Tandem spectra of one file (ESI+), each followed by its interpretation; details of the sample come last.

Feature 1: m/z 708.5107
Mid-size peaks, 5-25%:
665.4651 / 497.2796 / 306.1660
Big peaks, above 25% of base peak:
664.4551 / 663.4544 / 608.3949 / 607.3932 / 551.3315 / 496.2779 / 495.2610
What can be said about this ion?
Neutral losses: C2H7N to 663.4544. Observed at 579 s.

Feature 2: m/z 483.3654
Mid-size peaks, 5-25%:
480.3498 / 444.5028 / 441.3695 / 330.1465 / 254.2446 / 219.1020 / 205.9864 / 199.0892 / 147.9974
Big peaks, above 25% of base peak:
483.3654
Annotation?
Tentative composition C26H52NaO6+. This ion alone may not settle the call. Observed at 581 s.

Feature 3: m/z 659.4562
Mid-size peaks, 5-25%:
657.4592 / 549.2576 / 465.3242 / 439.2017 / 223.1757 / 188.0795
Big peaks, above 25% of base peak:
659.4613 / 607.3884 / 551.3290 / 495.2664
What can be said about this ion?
The ion is C36H64N2NaO7+. This scan alone may not settle the call. Observed at 584 s.

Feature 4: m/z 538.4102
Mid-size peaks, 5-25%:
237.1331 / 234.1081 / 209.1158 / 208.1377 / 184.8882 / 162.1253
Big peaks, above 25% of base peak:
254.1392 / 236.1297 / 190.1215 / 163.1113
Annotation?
Tentative composition C31H56NO6+. (p = 0.76). Observed at 586 s.
Possible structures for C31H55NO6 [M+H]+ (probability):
- Malyngamide E, CCCCCCCC(C)CC(CC=CCCC(=O)NC(COC)C(O)C1=CC(C)C(O)C(C)(C)C1=O)OC 0.15
- CCCCCCCC(C)CC(CC=CCCC(=O)NCC(O)(COC)C1=CC(C)C(O)C(C)(C)C1=O)OC 0.05
- something else 0.80
Assigned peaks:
- m/z 163.1113 C11H15O+
- m/z 190.1215 C12H16NO+
- m/z 209.1158 C12H17O3+
- m/z 254.1392 C13H20NO4+

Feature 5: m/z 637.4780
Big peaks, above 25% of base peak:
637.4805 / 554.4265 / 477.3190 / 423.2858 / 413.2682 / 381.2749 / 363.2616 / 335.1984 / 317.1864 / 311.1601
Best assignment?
Likely formula C36H64N2O7 ([M+H]+, ion C36H65N2O7+). This ion alone may not settle the call. (p = 0.85). Observed at 587 s.
Assigned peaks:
- m/z 311.1601 C15H23N2O5+
- m/z 335.1984 C23H27O2+
- m/z 363.2616 C21H35N2O3+
- m/z 381.2749 C21H37N2O4+
- m/z 423.2858 C23H39N2O5+
- m/z 477.3190 C28H45O6+ loss of C8H20N2O
- m/z 637.4805 C36H65N2O7+ precursor

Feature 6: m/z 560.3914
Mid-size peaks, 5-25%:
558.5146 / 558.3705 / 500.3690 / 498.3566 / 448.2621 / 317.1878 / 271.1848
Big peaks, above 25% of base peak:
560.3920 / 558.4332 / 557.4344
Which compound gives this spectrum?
Tentative composition C31H55NNaO6+. This scan alone may not settle the call. Some main peaks are unassigned, so the spectrum may be mixed. Observed at 592 s.

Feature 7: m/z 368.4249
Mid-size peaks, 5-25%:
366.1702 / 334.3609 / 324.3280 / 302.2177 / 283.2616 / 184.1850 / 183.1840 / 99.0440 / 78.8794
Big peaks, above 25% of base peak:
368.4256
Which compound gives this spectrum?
Tentative composition C25H54N+. This scan alone may not settle the call. Observed at 597 s.

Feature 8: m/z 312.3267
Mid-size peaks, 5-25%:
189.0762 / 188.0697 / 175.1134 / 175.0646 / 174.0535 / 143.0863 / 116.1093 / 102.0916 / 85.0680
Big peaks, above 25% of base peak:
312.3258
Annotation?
Tentative composition C20H42NO+. This scan alone may not settle the call. Observed at 600 s.

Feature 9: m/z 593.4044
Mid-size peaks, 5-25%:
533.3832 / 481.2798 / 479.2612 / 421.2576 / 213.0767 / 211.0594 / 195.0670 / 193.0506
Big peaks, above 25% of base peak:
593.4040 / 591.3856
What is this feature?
The ion is C32H58NaO8+. Observed at 608 s.

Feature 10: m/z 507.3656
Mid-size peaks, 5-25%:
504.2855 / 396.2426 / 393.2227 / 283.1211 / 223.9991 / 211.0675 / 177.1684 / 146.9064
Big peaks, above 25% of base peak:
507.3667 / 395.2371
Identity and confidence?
Tentative composition C28H52NaO6+. Observed at 617 s.

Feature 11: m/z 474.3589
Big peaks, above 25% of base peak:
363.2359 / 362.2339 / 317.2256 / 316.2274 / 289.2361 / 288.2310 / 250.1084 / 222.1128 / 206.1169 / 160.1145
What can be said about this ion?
Tentative composition C29H48NO4+. Class: Piperidines. (p = 0.81). Observed at 621 s.
Assigned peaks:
- m/z 206.1169 C12H16NO2+
- m/z 222.1128 C12H16NO3+
- m/z 250.1084 C13H16NO4+
- m/z 288.2310 C19H30NO+ loss of C10H18O3
- m/z 289.2361 C16H33O4+ loss of C13H15N
- m/z 316.2274 C20H30NO2+ loss of C9H18O2
- m/z 362.2339 C21H32NO4+ loss of C8H16

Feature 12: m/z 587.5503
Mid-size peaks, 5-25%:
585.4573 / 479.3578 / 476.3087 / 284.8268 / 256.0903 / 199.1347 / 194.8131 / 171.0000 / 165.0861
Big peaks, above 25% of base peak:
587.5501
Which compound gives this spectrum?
The ion is C36H72N2NaO2+. This ion alone may not settle the call. Observed at 622 s.

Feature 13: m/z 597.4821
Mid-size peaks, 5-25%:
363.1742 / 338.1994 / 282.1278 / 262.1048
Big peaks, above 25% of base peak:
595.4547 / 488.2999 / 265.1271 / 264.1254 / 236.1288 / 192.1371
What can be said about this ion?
Tentative composition C34H65N2O6+. This ion alone may not settle the call. Observed at 624 s.

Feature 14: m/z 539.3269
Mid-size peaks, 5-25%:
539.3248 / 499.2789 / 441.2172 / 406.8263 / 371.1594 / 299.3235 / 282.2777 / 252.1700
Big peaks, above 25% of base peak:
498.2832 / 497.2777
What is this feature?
Likely formula C31H49O4P ([M+Na]+, ion C31H49NaO4P+). Class: Organic phosphoric acids and derivatives. This ion alone may not settle the call. (p = 0.86). Observed at 624 s.
Assigned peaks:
- m/z 441.2172 C24H35NaO4P+ loss of C7H14
- m/z 497.2777 C28H43NaO4P+ loss of C3H6
- m/z 539.3248 C31H49NaO4P+ precursor

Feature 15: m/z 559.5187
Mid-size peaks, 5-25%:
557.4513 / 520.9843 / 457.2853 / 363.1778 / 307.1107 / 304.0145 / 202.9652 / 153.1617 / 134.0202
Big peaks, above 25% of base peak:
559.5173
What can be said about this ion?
Tentative composition C34H68N2NaO2+. This ion alone may not settle the call. Observed at 629 s.

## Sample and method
Species named by the depositors: Homo sapiens
Mass spectrometer: maXis
Preparation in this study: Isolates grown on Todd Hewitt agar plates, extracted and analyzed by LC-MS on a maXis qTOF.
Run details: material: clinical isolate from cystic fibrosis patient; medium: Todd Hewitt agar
Dataset: CF Strains Todd Hewitt Agar
Keywords: Cystic fibrosis, bacterial isolates
